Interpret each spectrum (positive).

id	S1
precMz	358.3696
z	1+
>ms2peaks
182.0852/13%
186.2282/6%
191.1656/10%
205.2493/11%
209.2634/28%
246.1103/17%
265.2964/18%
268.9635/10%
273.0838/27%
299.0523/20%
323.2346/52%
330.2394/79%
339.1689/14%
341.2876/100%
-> Tentative composition C22H48NO2+. This scan alone may not settle the call. Some main peaks are unassigned, so the spectrum may be mixed. Retention time: 29 s.

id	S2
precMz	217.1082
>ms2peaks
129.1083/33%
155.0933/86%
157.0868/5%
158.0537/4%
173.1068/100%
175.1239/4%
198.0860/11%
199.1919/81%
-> Small ions: 157.0868 C8H13O3+, 155.0933 C6H11N4O+. Retention time: 28 s.

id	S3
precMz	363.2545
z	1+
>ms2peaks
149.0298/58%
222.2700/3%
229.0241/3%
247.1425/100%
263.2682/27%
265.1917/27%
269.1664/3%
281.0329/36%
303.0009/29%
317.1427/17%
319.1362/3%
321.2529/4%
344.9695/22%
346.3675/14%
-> Tentative composition C22H35O4+. This scan alone may not settle the call. Some main peaks are unassigned, so the spectrum may be mixed. Retention time: 32 s.

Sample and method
Organism or sample type: Homo sapiens
Mass spectrometer: LTQ Orbitrap Velos
Material: cells
Strain: HEK293T
Treatment: GFP plasmid
Time: 48 h
Dataset: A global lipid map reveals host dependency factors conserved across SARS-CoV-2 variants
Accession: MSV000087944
